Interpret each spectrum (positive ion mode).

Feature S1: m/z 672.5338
vs [> 50 %]: 133.0879 [C6H13O3+] | s [20–50 %]: 672.5334 [C34H74NO11+ precursor], 177.1149, 89.0623 | m [5–20 %]: 670.3817, 670.0394, 656.5074, 655.5010 [C34H71O11+ (NH3 lost)], 459.2769 [C20H43O11+], 415.2608, 355.2881, 337.1120, 221.1418, 197.2294, 178.1174, 163.0790, 141.1672, 127.1509
Identity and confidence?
Best ion formula, uncertain: C34H74NO11+. A better scan would help confirm this. RT = 470 s

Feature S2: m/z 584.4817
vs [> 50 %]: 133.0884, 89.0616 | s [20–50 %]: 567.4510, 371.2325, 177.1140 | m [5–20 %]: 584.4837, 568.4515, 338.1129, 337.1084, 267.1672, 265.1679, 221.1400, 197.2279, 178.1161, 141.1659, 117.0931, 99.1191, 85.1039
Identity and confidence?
Neutral losses: NH3 to 567.4510. Fragments with one fitting formula: 141.1659 C10H21+, 117.0931 C6H13O2+, 89.0616 C4H9O2+. Possible markers: 89.0616 (polyethylene glycol unit). RT = 471 s

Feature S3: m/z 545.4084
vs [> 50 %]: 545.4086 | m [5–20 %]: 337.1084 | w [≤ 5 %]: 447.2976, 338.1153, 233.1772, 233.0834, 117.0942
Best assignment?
Best ion formula, uncertain: C28H58NaO8+. Another ion of the same compound would help confirm this. RT = 473 s

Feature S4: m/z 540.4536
vs [> 50 %]: 133.0875, 89.0621 | s [20–50 %]: 523.4222 [C28H59O8+ (NH3 lost)], 327.2036 [C14H31O8+], 177.1148, 175.1355, 134.0930, 117.0937, 85.1030 [C6H13+] | m [5–20 %]: 389.2609, 371.2419, 337.1019, 255.1678, 221.1408, 197.2290 [C14H29+], 178.1221 [C11H16NO+], 149.0599 [C9H9O2+], 111.1178 [C8H15+]
What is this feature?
Best ion formula, uncertain: C28H62NO8+. A better scan would help confirm this. RT = 473 s

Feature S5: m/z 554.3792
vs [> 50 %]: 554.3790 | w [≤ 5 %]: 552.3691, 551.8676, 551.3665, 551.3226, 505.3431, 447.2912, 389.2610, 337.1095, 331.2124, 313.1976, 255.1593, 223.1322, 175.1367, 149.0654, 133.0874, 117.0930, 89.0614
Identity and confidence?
Fragments with one fitting formula: 117.0930 C6H13O2+, 89.0614 C4H9O2+. Possible markers: 89.0614 (polyethylene glycol unit). RT = 476 s

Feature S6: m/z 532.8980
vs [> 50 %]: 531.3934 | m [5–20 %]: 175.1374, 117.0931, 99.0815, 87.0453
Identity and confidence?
Fragments with one fitting formula: 117.0931 C6H13O2+, 87.0453 C4H7O2+. RT = 476 s

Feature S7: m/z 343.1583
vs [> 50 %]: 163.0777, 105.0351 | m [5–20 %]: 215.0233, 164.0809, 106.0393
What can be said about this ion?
Best ion formula, uncertain: C20H23O5+. A better scan would help confirm this. Much of the strong signal is not assigned to this ion. RT = 477 s

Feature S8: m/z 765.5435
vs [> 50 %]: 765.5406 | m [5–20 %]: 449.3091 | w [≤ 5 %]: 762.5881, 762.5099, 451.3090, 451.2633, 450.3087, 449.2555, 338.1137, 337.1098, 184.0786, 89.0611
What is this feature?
Best ion formula, uncertain: C42H79NaO8P+. Another ion of the same compound would help confirm this. RT = 480 s

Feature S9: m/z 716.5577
vs [> 50 %]: 716.5617 [C36H78NO12+ precursor], 177.1136 [C8H17O4+], 133.0876 [C6H13O3+] | s [20–50 %]: 699.5365, 285.2857, 89.0612 [C4H9O2+] | m [5–20 %]: 700.5479, 503.3104 [C22H47O12+], 479.2715, 337.1064, 329.3140, 261.1155, 221.1414, 197.2313, 155.1807 [C11H23+], 127.1504, 117.0928 [C6H13O2+], 113.1312 [C8H17+]
What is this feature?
Best ion formula, uncertain: C36H78NO12+. A better scan would help confirm this. RT = 481 s.
Ranked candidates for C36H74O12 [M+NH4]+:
CCCCCCCCCCCCCCOCCOCCOCCOCCOCCOCCOCCOCCOCCOCCOCCO: 0.18
not listed: 0.82

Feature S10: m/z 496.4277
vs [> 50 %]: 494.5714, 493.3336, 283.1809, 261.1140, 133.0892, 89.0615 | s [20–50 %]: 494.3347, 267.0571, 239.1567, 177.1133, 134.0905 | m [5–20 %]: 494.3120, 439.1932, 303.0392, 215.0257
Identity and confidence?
Best ion formula, uncertain: C26H58NO7+. A better scan would help confirm this. Much of the strong signal is not assigned to this ion. RT = 481 s

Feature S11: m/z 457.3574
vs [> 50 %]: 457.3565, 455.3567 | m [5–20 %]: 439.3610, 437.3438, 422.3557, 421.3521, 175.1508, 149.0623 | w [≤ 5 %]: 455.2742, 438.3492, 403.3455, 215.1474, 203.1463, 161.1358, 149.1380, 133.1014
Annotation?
Best ion formula, uncertain: C30H47O3+. What was isolated is the M+2 isotope of that ion. RT = 484 s

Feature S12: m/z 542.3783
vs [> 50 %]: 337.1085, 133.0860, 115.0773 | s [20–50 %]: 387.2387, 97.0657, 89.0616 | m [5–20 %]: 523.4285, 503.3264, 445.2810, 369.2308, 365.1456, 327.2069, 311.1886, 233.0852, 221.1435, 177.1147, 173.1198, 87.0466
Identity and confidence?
Fragments with one fitting formula: 115.0773 C6H11O2+, 89.0616 C4H9O2+. Possible markers: 89.0616 (polyethylene glycol unit). RT = 484 s

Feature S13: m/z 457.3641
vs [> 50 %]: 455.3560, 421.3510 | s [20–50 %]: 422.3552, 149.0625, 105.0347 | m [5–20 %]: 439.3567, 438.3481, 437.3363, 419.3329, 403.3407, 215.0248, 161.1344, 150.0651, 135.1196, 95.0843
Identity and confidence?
Best ion formula, uncertain: C30H47O3+. What was isolated is the M+2 isotope of that ion. RT = 486 s

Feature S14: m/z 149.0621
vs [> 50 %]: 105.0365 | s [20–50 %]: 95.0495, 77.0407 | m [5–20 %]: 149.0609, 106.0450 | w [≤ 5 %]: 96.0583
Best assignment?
Candidate ion formulas, none certain: C6H13O2S+ (score 0.32, explains 100%). RT = 487 s

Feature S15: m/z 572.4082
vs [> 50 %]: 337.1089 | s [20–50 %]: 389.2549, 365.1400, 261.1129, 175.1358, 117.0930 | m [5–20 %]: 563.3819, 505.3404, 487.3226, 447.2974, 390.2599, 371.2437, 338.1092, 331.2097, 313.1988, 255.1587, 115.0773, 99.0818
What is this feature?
Fragments with one fitting formula: 117.0930 C6H13O2+, 115.0773 C6H11O2+. RT = 490 s

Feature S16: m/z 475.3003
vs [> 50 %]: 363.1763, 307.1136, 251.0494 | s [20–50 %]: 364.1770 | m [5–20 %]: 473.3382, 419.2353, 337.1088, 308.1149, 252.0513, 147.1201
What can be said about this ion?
Ion C28H44O4P+, likely [M+H]+ of C28H43O4P; structure open. RT = 491 s

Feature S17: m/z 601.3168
vs [> 50 %]: 601.3177 [C28H51NaO10P+ precursor] | s [20–50 %]: 315.1006 | m [5–20 %]: 545.2552 [C24H43NaO10P+ (C4H8 lost)], 527.2442 [C24H41NaO9P+ (C4H10O lost)], 499.2480, 471.1790 [C20H33NaO9P+ (C8H18O lost)], 316.1040, 259.0379, 179.0703 | w [≤ 5 %]: 546.2571, 528.2469, 501.2635, 500.2526, 472.1859, 445.1980, 443.1867, 365.1385, 177.0309
What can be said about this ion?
Ion C28H51NaO10P+, likely [M+Na]+ of C28H51O10P; structure open. A better scan would help confirm this. RT = 495 s

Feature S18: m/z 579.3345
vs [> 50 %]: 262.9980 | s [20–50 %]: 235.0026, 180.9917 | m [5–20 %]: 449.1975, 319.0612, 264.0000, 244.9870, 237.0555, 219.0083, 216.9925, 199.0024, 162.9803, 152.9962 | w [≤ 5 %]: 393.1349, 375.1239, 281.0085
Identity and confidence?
Best ion formula, uncertain: C28H52O10P+. A better scan would help confirm this. RT = 497 s

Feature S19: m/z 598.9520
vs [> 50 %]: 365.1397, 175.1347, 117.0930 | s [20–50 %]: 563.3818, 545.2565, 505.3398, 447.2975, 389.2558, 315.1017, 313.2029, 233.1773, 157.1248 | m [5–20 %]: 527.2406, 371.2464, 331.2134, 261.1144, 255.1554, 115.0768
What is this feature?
Fragments with one fitting formula: 117.0930 C6H13O2+. RT = 503 s

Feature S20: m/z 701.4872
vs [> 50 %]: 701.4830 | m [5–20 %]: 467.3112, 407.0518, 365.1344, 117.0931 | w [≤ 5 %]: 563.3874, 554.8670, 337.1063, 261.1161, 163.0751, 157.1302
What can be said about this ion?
Best ion formula, uncertain: C36H70NaO11+. A better scan would help confirm this. RT = 510 s

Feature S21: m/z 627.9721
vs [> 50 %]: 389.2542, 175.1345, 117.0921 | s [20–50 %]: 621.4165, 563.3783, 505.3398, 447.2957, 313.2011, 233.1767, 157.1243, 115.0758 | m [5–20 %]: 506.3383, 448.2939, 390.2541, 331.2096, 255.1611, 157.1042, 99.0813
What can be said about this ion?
Fragments with one fitting formula: 157.1243 C9H17O2+. RT = 518 s

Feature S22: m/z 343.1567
vs [> 50 %]: 163.0770 [C10H11O2+ (C10H12O3 lost)], 105.0345 [C7H5O+] | m [5–20 %]: 164.0781, 106.0361 | w [≤ 5 %]: 341.2686
What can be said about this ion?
[M+H]+ of C20H22O5; best candidate, uncertain: Di(propylene glycol) dibenzoate, CC(COCC(C)OC(=O)c1ccccc1)OC(=O)c1ccccc1. Class: Benzene and substituted derivatives. RT = 519 s.
Ranked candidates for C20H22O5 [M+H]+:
Di(propylene glycol) dibenzoate, CC(COCC(C)OC(=O)c1ccccc1)OC(=O)c1ccccc1: 0.61
2-(2-benzoyloxypropoxy)propyl benzoate, CC(COC(=O)c1ccccc1)OCC(C)OC(=O)c1ccccc1: 0.11
3-(3-benzoyloxypropoxy)propyl benzoate, O=C(OCCCOCCCOC(=O)c1ccccc1)c1ccccc1: 0.10
2-(1-benzoyloxypropan-2-yloxy)propyl benzoate, CC(COC(=O)c1ccccc1)OC(C)COC(=O)c1ccccc1: 0.09
not listed: 0.09

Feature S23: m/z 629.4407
vs [> 50 %]: 115.0764 [C6H11O2+] | s [20–50 %]: 445.2783, 311.1861 | m [5–20 %]: 505.3369, 503.3221, 447.2901, 389.2533, 388.2471, 387.2355, 337.1090, 329.1955, 231.1625, 185.1176 [C10H17O3+], 175.1375, 173.1195 [C9H17O3+], 157.1256, 117.0917 [C6H13O2+], 97.0652 [C6H9O+]
Identity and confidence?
Best ion formula, uncertain: C36H62NaO7+. A better scan would help confirm this. RT = 524 s

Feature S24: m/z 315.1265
vs [> 50 %]: 149.0616 [C9H9O2+ (C9H10O3 lost)] | s [20–50 %]: 105.0350 [C7H5O+] | m [5–20 %]: 150.0651
What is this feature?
[M+H]+ of C18H18O5; probably Diethylene glycol dibenzoate, O=C(OCCOCCOC(=O)c1ccccc1)c1ccccc1 or a near isomer. RT = 533 s.
Ranked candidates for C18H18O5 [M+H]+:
Diethylene glycol dibenzoate, O=C(OCCOCCOC(=O)c1ccccc1)c1ccccc1: 0.45
not listed: 0.55

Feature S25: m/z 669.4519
vs [> 50 %]: 669.4532 [C35H67NaO8P+ precursor] | m [5–20 %]: 115.0762 [C6H11O2+] | w [≤ 5 %]: 621.4175, 563.3777 [C29H56O8P+ (C6H11Na lost)], 505.3422 [C28H51NaO4P+ (C7H16O4 lost)], 503.3201 [C26H48O7P+ (C9H19NaO lost)], 447.2931, 445.2804, 389.2527, 387.2416, 365.1363, 337.1043, 311.1860, 233.0860, 197.0084, 173.1190 [C9H17O3+], 156.0966, 117.0918 [C6H13O2+]
What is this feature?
Best ion formula, uncertain: C35H67NaO8P+. Another ion of the same compound would help confirm this. RT = 537 s

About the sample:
Organism or sample type: Homo sapiens
Instrument: maXis
Preparation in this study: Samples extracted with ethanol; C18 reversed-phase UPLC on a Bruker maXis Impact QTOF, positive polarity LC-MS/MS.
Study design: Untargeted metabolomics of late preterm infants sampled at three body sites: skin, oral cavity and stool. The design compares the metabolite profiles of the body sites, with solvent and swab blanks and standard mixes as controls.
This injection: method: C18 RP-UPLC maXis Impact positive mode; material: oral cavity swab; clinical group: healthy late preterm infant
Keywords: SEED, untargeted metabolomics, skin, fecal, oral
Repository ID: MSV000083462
